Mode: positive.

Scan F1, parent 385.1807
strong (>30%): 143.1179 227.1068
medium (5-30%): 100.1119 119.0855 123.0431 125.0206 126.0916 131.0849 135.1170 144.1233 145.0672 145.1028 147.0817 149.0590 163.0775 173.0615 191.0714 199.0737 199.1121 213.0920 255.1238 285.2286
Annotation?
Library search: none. No confident formula. Low-mass fragments fit 145.1028 C11H13+, 135.1170 C10H15+, 119.0855 C9H11+, 100.1119 C6H14N+. RT = 4.5 min

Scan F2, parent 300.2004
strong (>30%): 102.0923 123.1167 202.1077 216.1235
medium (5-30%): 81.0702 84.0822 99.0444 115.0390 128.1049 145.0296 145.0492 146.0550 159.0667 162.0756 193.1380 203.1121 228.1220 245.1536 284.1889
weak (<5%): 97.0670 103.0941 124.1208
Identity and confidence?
Reads as magnesium adduct ion (MgC12H31NO4Na+). RT = 2.6 min

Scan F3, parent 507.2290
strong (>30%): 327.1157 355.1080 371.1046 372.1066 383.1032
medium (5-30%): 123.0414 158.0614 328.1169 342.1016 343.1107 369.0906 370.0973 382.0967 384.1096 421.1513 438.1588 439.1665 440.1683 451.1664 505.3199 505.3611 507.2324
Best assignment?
Ion C32H31N2O4+, likely [M+H]+ of C32H30N2O4; structure open. RT = 5.2 min.
Peak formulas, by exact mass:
507.2324: C32H31N2O4+ (precursor)
451.1664: C28H23N2O4+ loss of C4H8
439.1665: C27H23N2O4+ loss of C5H8
383.1032: C23H15N2O4+ loss of C9H16
371.1046: C22H15N2O4+ loss of C10H16
369.0906: C22H13N2O4+ loss of C10H18
355.1080: C22H15N2O3+ loss of C10H16O
158.0614: C10H8NO+
Candidates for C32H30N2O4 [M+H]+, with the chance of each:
Asterriquinone, C=CC(C)(C)n1cc(C2=C(O)C(=O)C(c3cn(C(C)(C)C=C)c4ccccc34)=C(O)C2=O)c2ccccc21 11%
Demethylasterriquinone B1, C=CC(C)(C)c1[nH]c2ccccc2c1C1=C(O)C(=O)C(c2c[nH]c3c(CC=C(C)C)cccc23)=C(O)C1=O 7%
C=CC(C)(C)n1cc(C2=C(O)C(=O)C(c3cc4ccccc4n3C(C)(C)C=C)=C(O)C2=O)c2ccccc21 4%
isoARQ, C=CC(C)(C)n1cc(C2=C(O)C(=O)C(c3c(CC=C(C)C)[nH]c4ccccc34)=C(O)C2=O)c2ccccc21 3%
other 75%

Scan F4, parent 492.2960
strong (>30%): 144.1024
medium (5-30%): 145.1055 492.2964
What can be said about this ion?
Ion formula probably C27H42NO7+. RT = 3.6 min.
Peak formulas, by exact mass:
492.2964: C27H42NO7+ (precursor)
144.1024: C7H14NO2+

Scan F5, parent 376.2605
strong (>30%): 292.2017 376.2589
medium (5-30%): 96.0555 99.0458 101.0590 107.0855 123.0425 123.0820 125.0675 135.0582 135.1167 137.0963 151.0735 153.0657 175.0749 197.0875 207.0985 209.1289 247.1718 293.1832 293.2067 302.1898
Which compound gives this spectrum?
[M+H]+ of C21H33N3O3; best candidate, uncertain: CC(C)(C)C(=O)Nc1cc(NC(=O)C(C)(C)C)cc(NC(=O)C(C)(C)C)c1. This scan alone may not settle the call. RT = 4.5 min.
Peak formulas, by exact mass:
376.2589: C21H34N3O3+ (precursor)
292.2017: C16H26N3O2+ loss of C5H8O
247.1718: C16H23O2+ loss of C5H11N3O
209.1289: C11H17N2O2+ loss of C10H17NO
175.0749: C11H11O2+
153.0657: C7H9N2O2+
137.0963: C9H13O+
135.1167: C10H15+
123.0820: C8H11O+
107.0855: C8H11+
101.0590: C5H9O2+
96.0555: C4H6N3+
Candidates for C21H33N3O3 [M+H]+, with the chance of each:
CC(C)(C)C(=O)Nc1cc(NC(=O)C(C)(C)C)cc(NC(=O)C(C)(C)C)c1 65%
other 35%

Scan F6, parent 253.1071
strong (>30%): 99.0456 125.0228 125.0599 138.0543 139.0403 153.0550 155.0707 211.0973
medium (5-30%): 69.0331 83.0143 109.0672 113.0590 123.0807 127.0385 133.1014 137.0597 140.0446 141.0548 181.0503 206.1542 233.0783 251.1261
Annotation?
Ion C13H17O5+, likely [M+H]+ of C13H16O5; structure open. RT = 2.9 min.
Peak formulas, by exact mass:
211.0973: C11H15O4+ loss of C2H2O
181.0503: C9H9O4+ loss of C4H8O
155.0707: C8H11O3+ loss of C5H6O2
153.0550: C8H9O3+ loss of C5H8O2
141.0548: C7H9O3+ loss of C6H8O2
139.0403: C7H7O3+ loss of C6H10O2
133.1014: C10H13+ loss of C3H4O5
127.0385: C6H7O3+ loss of C7H10O2
125.0599: C7H9O2+ loss of C6H8O3
125.0228: C6H5O3+ loss of C7H12O2
123.0807: C8H11O+ loss of C5H6O4
113.0590: C6H9O2+ loss of C7H8O3
99.0456: C5H7O2+ loss of C8H10O3
83.0143: C4H3O2+ loss of C9H14O3
69.0331: C4H5O+ loss of C9H12O4
Candidates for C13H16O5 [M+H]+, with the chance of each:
CC(=O)C(C)C(=O)C(C)c1cc(O)c(C)c(=O)o1 (in silico) 14%
Cc1c(O)cc(C(C)C(=O)C2(C)OC2C)oc1=O (in silico) 3%
other 83%

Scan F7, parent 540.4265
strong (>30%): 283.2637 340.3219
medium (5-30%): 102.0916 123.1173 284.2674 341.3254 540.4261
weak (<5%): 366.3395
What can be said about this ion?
Ion C31H58NO6+, likely [M+H]+ of C31H57NO6; structure open. RT = 5.3 min.
Peak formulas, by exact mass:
540.4261: C31H58NO6+ (precursor)
366.3395: C23H44NO2+ loss of C8H14O4
340.3219: C21H42NO2+
283.2637: C18H35O2+
123.1173: C9H15+
102.0916: C5H12NO+
Candidates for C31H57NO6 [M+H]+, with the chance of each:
CCCCCCCCCCCCCCCC(=O)OCCN1C(C)(C)CC(OC(=O)CCC(=O)O)CC1(C)C (in silico) 23%
other 77%

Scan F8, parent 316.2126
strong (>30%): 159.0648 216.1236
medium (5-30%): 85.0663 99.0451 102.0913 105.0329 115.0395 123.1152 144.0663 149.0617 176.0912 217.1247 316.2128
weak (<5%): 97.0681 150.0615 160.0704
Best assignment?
[M+H]+ of C16H29NO5; best candidate, uncertain: COC(=O)CCC(=O)OCCN1C(C)(C)CC(O)CC1(C)C. RT = 1.5 min.
Peak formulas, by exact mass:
316.2128: C16H30NO5+ (precursor)
216.1236: C10H18NO4+ loss of C6H12O
176.0912: C7H14NO4+ loss of C9H16O
159.0648: C7H11O4+ loss of C9H19NO
144.0663: C6H10NO3+ loss of C10H20O2
115.0395: C5H7O3+
105.0329: C7H5O+
102.0913: C5H12NO+
99.0451: C5H7O2+
85.0663: C5H9O+
Candidates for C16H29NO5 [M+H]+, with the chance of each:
COC(=O)CCC(=O)OCCN1C(C)(C)CC(O)CC1(C)C 53%
C=C(CC(=O)OC)OOCCN1C(C)(C)CC(O)CC1(C)C 6%
COC(=O)CCC(=O)OCCN1C(C)(C)CCC(O)C1(C)C 3%
other 38%

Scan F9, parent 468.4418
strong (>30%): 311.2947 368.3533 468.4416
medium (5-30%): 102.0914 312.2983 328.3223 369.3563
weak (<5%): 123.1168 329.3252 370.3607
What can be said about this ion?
[M+H]+ of C29H57NO3; a weak lead is CCCCCCCCCCCCCCCCCC(=O)OCCN1C(C)(C)CC(O)CC1(C)C or something close to it. RT = 5.5 min.
Peak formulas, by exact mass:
468.4416: C29H58NO3+ (precursor)
368.3533: C23H46NO2+ loss of C6H12O
328.3223: C20H42NO2+ loss of C9H16O
311.2947: C20H39O2+ loss of C9H19NO
123.1168: C9H15+
102.0914: C5H12NO+
Candidates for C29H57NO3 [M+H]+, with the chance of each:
CCCCCCCCCCCCCCCCCC(=O)OCCN1C(C)(C)CC(O)CC1(C)C 63%
other 37%

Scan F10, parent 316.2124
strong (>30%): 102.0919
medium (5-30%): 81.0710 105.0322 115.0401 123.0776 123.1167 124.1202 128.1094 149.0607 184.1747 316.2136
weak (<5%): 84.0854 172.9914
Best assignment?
Ion C16H30NO5+, likely [M+H]+ of C16H29NO5; structure open. RT = 2.2 min.
Peak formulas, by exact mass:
316.2136: C16H30NO5+ (precursor)
149.0607: C9H9O2+ loss of C7H21NO3
123.1167: C9H15+ loss of C7H15NO5
115.0401: C5H7O3+
102.0919: C5H12NO+
81.0710: C6H9+
Candidates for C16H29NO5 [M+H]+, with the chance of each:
COC(=O)CCC(=O)OCCN1C(C)(C)CC(O)CC1(C)C 11%
CC1(C)CC(OC(=O)CCCC(=O)O)CC(C)(C)N1CCO (in silico) 3%
COC(=O)CCC(=O)OC1CC(C)(C)N(CCO)C(C)(C)C1 (in silico) 3%
other 83%

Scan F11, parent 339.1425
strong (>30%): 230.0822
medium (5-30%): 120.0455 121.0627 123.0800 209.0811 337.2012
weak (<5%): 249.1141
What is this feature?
Ion formula C17H23O7+; adduct and structure open. This scan alone may not settle the call. Much of the strong signal is not assigned to this ion. RT = 3.6 min

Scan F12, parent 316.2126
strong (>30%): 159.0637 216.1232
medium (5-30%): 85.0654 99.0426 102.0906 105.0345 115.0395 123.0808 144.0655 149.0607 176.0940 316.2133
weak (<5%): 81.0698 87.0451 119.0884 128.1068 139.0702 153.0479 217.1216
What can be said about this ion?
[M+H]+ of C16H29NO5; best candidate, uncertain: COC(=O)CCC(=O)OCCN1C(C)(C)CC(O)CC1(C)C. RT = 1.5 min.
Peak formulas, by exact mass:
316.2133: C16H30NO5+ (precursor)
217.1216: C14H17O2+ loss of C2H13NO3
216.1232: C10H18NO4+ loss of C6H12O
149.0607: C9H9O2+ loss of C7H21NO3
144.0655: C6H10NO3+ loss of C10H20O2
128.1068: C7H14NO+ loss of C9H16O4
123.0808: C8H11O+ loss of C8H19NO4
115.0395: C5H7O3+
105.0345: C7H5O+
102.0906: C5H12NO+
87.0451: C4H7O2+
85.0654: C5H9O+
81.0698: C6H9+
Candidates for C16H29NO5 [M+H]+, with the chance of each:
COC(=O)CCC(=O)OCCN1C(C)(C)CC(O)CC1(C)C 52%
C=C(CC(=O)OC)OOCCN1C(C)(C)CC(O)CC1(C)C 6%
COC(=O)CCC(=O)OCCN1C(C)(C)CCC(O)C1(C)C 3%
other 39%

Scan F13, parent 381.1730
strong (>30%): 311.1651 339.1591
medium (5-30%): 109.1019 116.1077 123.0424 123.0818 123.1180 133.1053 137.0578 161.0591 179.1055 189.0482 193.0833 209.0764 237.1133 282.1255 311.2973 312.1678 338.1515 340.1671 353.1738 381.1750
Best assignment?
Ion C23H25O5+, likely [M+H]+ of C23H24O5; structure open. This scan alone may not settle the call. RT = 5.4 min.
Peak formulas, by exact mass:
381.1750: C23H25O5+ (precursor)
353.1738: C22H25O4+ loss of CO
339.1591: C21H23O4+ loss of C2H2O
311.1651: C20H23O3+ loss of C3H2O2
161.0591: C10H9O2+
123.1180: C9H15+
123.0818: C8H11O+
109.1019: C8H13+
Candidates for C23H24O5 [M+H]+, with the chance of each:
rotiorin, CCC(C)C=C(C)C=CC1=CC2=CC3=C(C(C)=O)C(=O)OC3(C)C(=O)C2=CO1 28%
CCC(C)C=C(C)C=CC1=CC2=CC(=O)C3(C)OC(=O)C(C(C)=O)=C3C2=CO1 16%
other 56%

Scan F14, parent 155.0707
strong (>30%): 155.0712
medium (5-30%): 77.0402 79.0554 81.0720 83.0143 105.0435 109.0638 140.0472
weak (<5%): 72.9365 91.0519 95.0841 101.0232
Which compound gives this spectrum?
Ion formula C8H11O3+; adduct and structure open. This scan alone may not settle the call. RT = 2.6 min

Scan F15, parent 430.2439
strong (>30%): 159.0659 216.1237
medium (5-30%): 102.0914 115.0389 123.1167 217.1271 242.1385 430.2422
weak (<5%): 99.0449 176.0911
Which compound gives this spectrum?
[M+H]+ of C21H35NO8, probably COC(=O)CCC(=O)OCCN1C(C)(C)CC(OC(=O)CCC(=O)OC)CC1(C)C. Likely class: Carboxylic acids and derivatives. RT = 2.9 min.
Peak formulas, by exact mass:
430.2422: C21H36NO8+ (precursor)
242.1385: C12H20NO4+ loss of C9H16O4
216.1237: C10H18NO4+
176.0911: C7H14NO4+
159.0659: C7H11O4+ (*CCOC(=O)CCC(=O)OC)
123.1167: C9H15+
115.0389: C5H7O3+ (*C(=O)CCC(=O)OC)
102.0914: C5H12NO+
99.0449: C5H7O2+
Candidates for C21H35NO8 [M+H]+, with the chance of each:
COC(=O)CCC(=O)OCCN1C(C)(C)CC(OC(=O)CCC(=O)OC)CC1(C)C 78%
other 22%

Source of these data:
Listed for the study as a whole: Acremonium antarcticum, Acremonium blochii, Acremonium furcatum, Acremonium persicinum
Instrument: impact HD
Preparation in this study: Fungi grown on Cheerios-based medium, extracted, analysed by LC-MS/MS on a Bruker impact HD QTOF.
Run details: medium: Cheerios-based medium; method: LC-MS/MS, Bruker impact HD
Title: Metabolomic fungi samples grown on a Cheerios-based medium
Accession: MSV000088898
